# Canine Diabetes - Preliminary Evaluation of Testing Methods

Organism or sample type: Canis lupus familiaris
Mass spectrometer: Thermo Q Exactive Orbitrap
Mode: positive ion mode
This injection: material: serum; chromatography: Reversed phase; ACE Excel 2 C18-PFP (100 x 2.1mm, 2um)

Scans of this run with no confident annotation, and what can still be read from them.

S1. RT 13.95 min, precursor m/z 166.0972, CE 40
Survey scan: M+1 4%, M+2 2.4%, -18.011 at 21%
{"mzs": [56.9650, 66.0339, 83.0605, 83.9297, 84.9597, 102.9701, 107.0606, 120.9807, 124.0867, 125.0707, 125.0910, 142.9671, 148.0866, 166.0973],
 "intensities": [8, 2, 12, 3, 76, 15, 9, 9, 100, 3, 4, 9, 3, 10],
 "annotation": ["", "", "C4H7N2+ loss of C4H5NO", "", "", "", "C6H7N2+ loss of C2H5NO", "", "C6H10N3+ loss of C2H2O", "", "", "", "", "C8H12N3O+ (precursor)"]}
Identity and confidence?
Ion formula probably C8H12N3O+.
Possible structures for C8H11N3O [M+H]+ (probability): N-(4,6-dimethylpyrimidin-2-yl)acetamide, CC(=O)Nc1nc(C)cc(C)n1 4%; 1-(4,6-dimethyl-1,3,5-triazin-2-yl)propan-2-one, CC(=O)Cc1nc(C)nc(C)n1 3%; N-(2,6-dimethylpyrimidin-4-yl)acetamide, CC(=O)Nc1cc(C)nc(C)n1 (in silico) 3%; none of these 90%

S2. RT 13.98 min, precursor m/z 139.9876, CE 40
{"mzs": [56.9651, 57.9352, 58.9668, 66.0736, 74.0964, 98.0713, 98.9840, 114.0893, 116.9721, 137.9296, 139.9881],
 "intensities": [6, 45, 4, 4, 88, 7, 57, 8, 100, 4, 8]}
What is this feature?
Reads as inorganic or metal-containing ion. The spectrum may be mixed.

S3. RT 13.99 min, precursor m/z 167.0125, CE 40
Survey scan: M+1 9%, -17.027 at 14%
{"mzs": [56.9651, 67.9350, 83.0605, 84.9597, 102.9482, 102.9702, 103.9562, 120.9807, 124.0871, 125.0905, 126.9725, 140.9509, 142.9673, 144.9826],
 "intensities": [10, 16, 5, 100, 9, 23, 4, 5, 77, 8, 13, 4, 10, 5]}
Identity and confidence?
Reads as inorganic or metal-containing ion.

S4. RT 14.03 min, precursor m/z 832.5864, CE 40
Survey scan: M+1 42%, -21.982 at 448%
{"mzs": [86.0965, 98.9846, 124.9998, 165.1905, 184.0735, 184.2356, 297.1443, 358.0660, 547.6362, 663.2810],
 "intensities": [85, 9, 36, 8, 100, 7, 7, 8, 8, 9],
 "annotation": ["C5H12N+", "H4O4P+", "C2H6O4P+", "", "C5H15NO4P+", "", "", "", "", ""]}
Best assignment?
Probably PC 40:7, C48H82NO8P, as [M+H]+.

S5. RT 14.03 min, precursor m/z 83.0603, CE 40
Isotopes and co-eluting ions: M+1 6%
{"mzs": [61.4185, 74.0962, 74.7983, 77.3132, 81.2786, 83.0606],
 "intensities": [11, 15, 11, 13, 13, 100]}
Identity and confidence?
Ion formula probably C4H7N2+. A better scan would help confirm this.

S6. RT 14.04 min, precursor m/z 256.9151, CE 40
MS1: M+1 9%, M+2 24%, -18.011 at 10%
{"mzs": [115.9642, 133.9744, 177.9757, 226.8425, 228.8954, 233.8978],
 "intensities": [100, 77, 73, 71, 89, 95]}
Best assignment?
Reads as inorganic or metal-containing ion.

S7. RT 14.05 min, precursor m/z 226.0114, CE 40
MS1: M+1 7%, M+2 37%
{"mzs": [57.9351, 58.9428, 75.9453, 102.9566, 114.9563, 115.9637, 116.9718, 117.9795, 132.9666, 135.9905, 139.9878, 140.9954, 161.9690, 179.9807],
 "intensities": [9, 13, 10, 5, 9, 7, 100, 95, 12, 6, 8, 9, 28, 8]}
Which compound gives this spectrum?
Reads as inorganic or metal-containing ion.

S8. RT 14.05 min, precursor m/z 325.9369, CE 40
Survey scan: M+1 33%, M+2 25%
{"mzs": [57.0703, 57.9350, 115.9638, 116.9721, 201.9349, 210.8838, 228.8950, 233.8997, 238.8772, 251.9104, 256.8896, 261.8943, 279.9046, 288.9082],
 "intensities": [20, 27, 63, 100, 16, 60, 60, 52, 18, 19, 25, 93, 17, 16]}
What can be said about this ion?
Reads as inorganic or metal-containing ion.

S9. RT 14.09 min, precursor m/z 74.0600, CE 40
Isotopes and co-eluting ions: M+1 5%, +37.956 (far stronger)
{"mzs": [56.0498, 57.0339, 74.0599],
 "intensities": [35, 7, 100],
 "annotation": ["C3H6N+ loss of H2O", "C3H5O+ loss of NH3", "C3H8NO+ (precursor)"]}
What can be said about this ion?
Tentatively Aminoacetone, CC(=O)CN (C3H7NO, [M+H]+).
Possible structures for C3H7NO [M+H]+ (probability): Aminoacetone, CC(=O)CN 52%; none of these 48%

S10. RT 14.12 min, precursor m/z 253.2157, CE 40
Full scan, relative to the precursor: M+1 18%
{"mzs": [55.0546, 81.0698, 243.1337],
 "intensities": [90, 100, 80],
 "annotation": ["C4H7+", "C6H9+", ""]}
What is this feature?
Likely formula C16H28O2 ([M+H]+, ion C16H29O2+).
Possible structures (probability): Isoambrettolide, O=C1CCCCCCCC=CCCCCCCO1 as [M+H]+ 30%; Ambrettolide, O=C1CCCCCC=CCCCCCCCCO1 as [M+H]+ 14%; COC(=O)C(O)C(C)CCC(O)C(C)CCCC(C)C as [M+H-2H2O]+ 4%; none of these 52%

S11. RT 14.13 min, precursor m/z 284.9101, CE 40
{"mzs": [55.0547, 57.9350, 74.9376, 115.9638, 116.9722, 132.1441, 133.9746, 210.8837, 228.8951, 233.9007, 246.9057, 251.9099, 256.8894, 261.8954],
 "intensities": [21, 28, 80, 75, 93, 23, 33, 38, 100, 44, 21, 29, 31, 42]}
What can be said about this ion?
Reads as inorganic or metal-containing ion.

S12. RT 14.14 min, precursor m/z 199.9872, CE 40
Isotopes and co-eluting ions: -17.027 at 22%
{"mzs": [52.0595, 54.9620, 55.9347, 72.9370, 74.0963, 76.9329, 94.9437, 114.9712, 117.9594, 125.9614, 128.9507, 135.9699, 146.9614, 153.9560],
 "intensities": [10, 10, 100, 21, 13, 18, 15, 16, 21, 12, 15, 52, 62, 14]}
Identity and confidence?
Reads as inorganic or metal-containing ion.

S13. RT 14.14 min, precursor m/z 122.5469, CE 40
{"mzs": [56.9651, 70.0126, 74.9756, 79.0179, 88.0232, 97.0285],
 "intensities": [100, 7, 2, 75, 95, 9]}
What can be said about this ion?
No annotation.

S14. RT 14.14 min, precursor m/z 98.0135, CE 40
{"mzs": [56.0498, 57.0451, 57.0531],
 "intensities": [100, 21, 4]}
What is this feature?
Not annotated. The spectrum may be mixed.

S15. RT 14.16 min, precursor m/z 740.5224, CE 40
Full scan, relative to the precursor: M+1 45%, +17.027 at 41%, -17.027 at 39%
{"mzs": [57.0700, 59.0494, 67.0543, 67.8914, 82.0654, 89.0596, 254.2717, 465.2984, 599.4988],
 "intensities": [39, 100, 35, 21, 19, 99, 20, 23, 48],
 "annotation": ["C4H9+", "C3H7O+", "C5H7+", "", "C5H8N+", "", "", "C23H46O7P+", ""]}
Best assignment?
Tentatively the lipid PE 36:4 (C41H74NO8P, [M+H]+). A better scan would help confirm this.

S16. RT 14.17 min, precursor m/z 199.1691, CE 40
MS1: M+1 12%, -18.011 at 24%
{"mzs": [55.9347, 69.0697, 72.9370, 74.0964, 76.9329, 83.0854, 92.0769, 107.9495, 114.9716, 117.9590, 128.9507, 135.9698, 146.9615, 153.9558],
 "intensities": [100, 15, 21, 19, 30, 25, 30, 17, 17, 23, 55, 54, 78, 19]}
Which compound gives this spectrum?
The ion is C12H23O2+. Much of the strong signal is not assigned to this ion.

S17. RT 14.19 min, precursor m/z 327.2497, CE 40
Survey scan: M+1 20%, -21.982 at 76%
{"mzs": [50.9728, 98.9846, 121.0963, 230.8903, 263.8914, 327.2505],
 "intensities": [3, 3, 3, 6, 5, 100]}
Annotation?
The ion is C17H36NaO4+. Another ion of the same compound would help confirm this.

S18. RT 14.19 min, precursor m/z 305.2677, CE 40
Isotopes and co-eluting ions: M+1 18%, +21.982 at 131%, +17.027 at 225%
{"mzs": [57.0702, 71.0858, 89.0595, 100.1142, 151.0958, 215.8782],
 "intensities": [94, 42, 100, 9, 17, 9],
 "annotation": ["C4H9+", "C5H11+", "", "", "C6H15O4+", ""]}
Annotation?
[M+H]+ of C17H36O4; a weak lead is 2-[2-(2-undecoxyethoxy)ethoxy]ethanol, CCCCCCCCCCCOCCOCCOCCO or something close to it.
Possible structures for C17H36O4 [M+H]+ (probability): 2-[2-(2-undecoxyethoxy)ethoxy]ethanol, CCCCCCCCCCCOCCOCCOCCO 68%; 2-[2-[2-(2-methyldecoxy)ethoxy]ethoxy]ethanol, CCCCCCCCC(C)COCCOCCOCCO 4%; none of these 28%

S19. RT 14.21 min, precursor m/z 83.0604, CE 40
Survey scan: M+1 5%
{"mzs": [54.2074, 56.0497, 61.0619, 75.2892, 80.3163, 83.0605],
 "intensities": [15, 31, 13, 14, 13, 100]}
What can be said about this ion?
The ion is C4H7N2+. A better scan would help confirm this.

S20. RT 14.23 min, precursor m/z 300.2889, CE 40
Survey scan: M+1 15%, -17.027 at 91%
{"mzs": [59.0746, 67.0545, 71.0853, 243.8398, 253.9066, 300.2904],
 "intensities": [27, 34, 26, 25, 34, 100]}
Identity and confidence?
Ion formula probably C18H38NO2+.

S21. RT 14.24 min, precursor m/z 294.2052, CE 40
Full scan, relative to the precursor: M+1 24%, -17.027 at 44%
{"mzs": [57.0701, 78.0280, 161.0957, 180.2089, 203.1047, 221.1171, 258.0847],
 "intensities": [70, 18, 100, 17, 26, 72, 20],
 "annotation": ["C4H9+", "", "C11H13O+", "", "", "C13H17O3+ loss of C4H11N", ""]}
Identity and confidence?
Ion formula probably C17H28NO3+.

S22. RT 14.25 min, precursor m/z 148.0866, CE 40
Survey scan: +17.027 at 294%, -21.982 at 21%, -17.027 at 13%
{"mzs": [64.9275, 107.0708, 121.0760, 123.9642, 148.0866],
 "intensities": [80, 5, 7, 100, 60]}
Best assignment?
Reads as inorganic or metal-containing ion.

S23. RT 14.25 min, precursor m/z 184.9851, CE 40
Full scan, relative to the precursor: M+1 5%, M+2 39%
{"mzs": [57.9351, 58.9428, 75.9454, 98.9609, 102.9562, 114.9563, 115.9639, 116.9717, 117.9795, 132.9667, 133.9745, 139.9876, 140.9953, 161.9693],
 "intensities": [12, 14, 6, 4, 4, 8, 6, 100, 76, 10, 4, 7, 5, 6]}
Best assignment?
Reads as inorganic or metal-containing ion.

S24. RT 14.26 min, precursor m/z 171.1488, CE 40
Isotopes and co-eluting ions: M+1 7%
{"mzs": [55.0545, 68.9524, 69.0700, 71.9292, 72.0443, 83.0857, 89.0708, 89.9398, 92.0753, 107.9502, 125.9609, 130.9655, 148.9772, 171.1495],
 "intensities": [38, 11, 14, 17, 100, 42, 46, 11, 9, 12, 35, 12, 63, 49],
 "annotation": ["C4H7+", "", "C5H9+", "", "C3H6NO+ loss of C6H13N", "C6H11+ loss of C3H8N2O", "C3H9N2O+ loss of C6H10", "", "", "", "", "", "", "C9H19N2O+ (precursor)"]}
What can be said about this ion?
[M+H]+ of C9H18N2O; a weak lead is 3-Cyclohexyl-1,1-dimethylurea, CN(C)C(=O)NC1CCCCC1 or something close to it.
Possible structures for C9H18N2O [M+H]+ (probability): 3-Cyclohexyl-1,1-dimethylurea, CN(C)C(=O)NC1CCCCC1 47%; none of these 53%

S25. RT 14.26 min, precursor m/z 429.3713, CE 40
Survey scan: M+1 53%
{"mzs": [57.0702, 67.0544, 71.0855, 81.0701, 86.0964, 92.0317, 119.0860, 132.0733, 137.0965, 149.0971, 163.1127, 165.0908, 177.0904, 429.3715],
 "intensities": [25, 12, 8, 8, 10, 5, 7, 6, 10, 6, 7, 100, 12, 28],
 "annotation": ["C4H9+", "C5H7+", "C5H11+", "C6H9+", "", "", "C9H11+", "", "C9H13O+", "", "", "C10H13O2+", "C11H13O2+", "C29H49O2+ (precursor)"]}
What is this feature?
Ion formula probably C29H49O2+. A better scan would help confirm this.

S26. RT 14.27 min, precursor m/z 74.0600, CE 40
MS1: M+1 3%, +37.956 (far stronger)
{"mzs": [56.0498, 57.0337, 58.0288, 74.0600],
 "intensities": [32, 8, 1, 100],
 "annotation": ["C3H6N+ loss of H2O", "C3H5O+ loss of NH3", "", "C3H8NO+ (precursor)"]}
Identity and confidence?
Likely formula C3H7NO ([M+H]+, ion C3H8NO+).
Possible structures for C3H7NO [M+H]+ (probability): Aminoacetone, CC(=O)CN 27%; Acetone oxime, CC(C)=NO 6%; N-Methylacetamide, CNC(C)=O 3%; 3-Aminopropanal, NCCC=O 3%; none of these 61%

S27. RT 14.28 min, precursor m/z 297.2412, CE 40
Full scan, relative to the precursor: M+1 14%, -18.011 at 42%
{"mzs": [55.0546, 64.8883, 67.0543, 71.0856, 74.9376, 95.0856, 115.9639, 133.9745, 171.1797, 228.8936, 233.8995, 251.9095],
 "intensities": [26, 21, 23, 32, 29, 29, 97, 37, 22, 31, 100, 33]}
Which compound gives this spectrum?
Unassigned.

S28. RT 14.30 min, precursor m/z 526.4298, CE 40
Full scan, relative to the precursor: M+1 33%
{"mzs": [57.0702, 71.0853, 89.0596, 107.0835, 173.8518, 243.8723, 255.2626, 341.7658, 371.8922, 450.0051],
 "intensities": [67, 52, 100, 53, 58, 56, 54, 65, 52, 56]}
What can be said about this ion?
The ion is C27H60NO8+. A better scan would help confirm this. Much of the strong signal is not assigned to this ion.

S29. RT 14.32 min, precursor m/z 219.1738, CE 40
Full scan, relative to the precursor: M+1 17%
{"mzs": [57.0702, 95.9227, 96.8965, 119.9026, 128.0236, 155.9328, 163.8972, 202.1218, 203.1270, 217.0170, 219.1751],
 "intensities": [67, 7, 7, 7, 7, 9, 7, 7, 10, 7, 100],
 "annotation": ["C4H9+", "", "", "", "", "", "", "", "", "", "C15H23O+ (precursor)"]}
Which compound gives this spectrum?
Ion formula probably C15H23O+.
